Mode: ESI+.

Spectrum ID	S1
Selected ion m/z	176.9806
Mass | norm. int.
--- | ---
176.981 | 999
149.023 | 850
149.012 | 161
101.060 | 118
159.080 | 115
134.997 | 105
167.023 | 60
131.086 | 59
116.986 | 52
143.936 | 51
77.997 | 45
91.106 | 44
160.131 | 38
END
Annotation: Not annotated. Observed at 3.6 min.

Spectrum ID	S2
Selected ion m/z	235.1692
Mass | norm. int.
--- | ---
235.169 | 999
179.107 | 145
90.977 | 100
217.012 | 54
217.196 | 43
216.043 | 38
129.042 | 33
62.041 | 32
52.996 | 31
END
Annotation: Tentative composition C15H23O2+. Observed at 3.4 min.

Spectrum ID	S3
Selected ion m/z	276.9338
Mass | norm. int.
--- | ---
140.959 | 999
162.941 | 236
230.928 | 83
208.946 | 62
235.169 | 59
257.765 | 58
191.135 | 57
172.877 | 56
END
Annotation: Likely inorganic or metal-containing ion. Observed at 3.5 min.

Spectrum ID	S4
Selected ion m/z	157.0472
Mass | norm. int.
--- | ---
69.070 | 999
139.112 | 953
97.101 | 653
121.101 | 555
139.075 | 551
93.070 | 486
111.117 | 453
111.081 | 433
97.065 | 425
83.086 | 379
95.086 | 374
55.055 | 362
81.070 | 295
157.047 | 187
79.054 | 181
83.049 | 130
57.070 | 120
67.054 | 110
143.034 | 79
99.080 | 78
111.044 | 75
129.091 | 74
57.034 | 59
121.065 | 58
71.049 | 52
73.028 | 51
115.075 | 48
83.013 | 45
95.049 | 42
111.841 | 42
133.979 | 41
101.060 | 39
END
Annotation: Tentative composition C5H10NaO4+. Much of the strong signal is not assigned to this ion. Observed at 3.4 min.

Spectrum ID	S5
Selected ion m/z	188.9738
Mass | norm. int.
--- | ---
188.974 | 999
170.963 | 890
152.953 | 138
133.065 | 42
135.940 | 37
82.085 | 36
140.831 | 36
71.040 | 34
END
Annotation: Precursor loses H2O to 170.963, 2 H2O to 152.953. Observed at 3.4 min.

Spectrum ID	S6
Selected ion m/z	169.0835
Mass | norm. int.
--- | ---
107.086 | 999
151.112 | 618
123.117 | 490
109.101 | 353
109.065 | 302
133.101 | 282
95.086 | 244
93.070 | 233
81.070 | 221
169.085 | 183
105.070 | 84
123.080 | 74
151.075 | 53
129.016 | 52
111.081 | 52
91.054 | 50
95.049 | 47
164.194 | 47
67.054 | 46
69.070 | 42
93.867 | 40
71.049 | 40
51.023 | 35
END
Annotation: No confident match or formula. Observed at 3.5 min.

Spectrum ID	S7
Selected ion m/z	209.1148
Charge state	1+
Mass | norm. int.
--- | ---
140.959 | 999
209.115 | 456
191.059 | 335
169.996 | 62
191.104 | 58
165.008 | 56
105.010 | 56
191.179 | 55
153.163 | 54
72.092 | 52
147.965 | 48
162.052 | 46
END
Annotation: Tentative composition C10H18NaO3+. Another ion of the same compound would help confirm this. Much of the strong signal is not assigned to this ion. Observed at 3.4 min.

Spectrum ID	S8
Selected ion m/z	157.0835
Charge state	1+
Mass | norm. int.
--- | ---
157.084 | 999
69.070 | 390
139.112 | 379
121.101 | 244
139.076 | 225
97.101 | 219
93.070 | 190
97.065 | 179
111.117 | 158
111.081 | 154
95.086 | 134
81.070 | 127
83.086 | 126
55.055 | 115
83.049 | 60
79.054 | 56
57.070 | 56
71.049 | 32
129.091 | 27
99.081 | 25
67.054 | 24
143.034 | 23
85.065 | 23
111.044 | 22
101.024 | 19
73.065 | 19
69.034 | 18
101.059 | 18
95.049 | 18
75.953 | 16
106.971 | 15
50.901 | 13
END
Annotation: Ion C6H14NaO3+, likely [M+Na]+ of C6H14O3; structure open. Observed at 3.6 min.

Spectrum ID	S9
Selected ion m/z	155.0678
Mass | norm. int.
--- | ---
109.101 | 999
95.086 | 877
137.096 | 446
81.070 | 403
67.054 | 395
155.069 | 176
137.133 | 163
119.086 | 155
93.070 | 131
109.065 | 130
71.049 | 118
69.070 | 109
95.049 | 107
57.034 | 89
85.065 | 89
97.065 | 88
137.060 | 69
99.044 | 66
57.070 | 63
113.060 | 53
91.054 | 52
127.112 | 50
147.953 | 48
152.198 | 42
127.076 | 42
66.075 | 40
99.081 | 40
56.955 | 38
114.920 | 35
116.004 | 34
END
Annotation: Tentative composition C6H12NaO3+. Much of the strong signal is not assigned to this ion. Observed at 3.4 min.

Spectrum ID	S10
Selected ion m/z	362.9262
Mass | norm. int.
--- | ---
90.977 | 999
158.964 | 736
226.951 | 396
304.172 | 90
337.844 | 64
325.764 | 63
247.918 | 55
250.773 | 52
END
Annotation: Likely inorganic or metal-containing ion. Observed at 3.5 min.

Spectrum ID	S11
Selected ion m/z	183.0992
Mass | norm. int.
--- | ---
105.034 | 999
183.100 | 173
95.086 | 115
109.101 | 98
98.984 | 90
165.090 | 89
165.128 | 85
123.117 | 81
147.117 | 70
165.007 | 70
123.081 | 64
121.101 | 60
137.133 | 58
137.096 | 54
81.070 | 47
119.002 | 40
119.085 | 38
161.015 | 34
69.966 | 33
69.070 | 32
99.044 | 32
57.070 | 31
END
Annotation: Tentative composition C8H16NaO3+. Much of the strong signal is not assigned to this ion. Observed at 3.4 min.

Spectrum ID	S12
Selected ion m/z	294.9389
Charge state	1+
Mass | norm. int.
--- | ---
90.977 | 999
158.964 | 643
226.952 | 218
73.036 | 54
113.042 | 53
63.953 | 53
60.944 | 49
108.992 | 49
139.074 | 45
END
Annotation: Likely inorganic or metal-containing ion. Observed at 3.4 min.

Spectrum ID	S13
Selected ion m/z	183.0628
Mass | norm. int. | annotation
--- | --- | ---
105.034 | 999 | C7H5O+ loss of H7NaO3
95.086 | 162 | 
165.090 | 127 | 
123.117 | 123 | 
137.132 | 100 | 
109.101 | 98 | 
81.070 | 98 | C6H9+
183.064 | 84 | C7H12NaO4+ precursor
165.008 | 82 | 
98.984 | 74 | 
123.080 | 71 | 
147.117 | 67 | 
137.096 | 65 | 
165.127 | 57 | 
57.070 | 48 | C4H9+
85.065 | 42 | C5H9O+ loss of C2H3NaO3
65.005 | 41 | 
162.884 | 40 | 
63.926 | 34 | 
END
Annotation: Tentative composition C7H12NaO4+. Observed at 3.5 min.
Chance of each structure for C7H12O4 [M+Na]+: 3,3-Dimethylglutaric acid, CC(C)(CC(=O)O)CC(=O)O 0.08 | 2,2-dimethylglutaric acid, CC(C)(CCC(=O)O)C(=O)O 0.06 | other 0.86

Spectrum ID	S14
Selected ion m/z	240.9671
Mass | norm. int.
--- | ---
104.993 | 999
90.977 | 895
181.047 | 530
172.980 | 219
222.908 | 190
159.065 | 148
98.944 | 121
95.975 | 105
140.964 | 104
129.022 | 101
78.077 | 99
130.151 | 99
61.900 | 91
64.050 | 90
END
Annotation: Reads as salt cluster ion (C4H5O6Na4+). Observed at 3.5 min.

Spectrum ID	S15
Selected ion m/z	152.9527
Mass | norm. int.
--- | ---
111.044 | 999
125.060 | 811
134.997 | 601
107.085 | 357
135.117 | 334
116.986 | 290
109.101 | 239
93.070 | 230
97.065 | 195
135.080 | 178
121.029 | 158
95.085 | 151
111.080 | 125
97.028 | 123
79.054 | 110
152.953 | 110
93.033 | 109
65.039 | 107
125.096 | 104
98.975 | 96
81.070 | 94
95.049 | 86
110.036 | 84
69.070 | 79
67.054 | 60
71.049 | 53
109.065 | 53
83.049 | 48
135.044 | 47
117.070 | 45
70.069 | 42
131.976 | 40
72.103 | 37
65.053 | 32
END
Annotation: No annotation. Observed at 3.4 min.

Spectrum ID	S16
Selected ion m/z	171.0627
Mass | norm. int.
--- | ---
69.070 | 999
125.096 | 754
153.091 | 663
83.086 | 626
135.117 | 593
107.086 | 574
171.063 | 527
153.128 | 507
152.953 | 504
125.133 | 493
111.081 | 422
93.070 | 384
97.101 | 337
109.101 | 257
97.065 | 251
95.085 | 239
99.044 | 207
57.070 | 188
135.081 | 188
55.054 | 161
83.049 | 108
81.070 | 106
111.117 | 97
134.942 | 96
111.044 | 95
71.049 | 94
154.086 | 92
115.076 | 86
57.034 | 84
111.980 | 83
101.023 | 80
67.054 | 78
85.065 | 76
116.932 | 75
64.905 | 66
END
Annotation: Ion C6H12NaO4+, likely [M+Na]+ of C6H12O4; structure open. Observed at 3.5 min.

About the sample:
Acquired on: Q Exactive HF
Run details: method: positive mode LC-MS/MS, Q Exactive HF; run type: blank
Data set: DOM Interlab-LCMS 2021 - Lab24
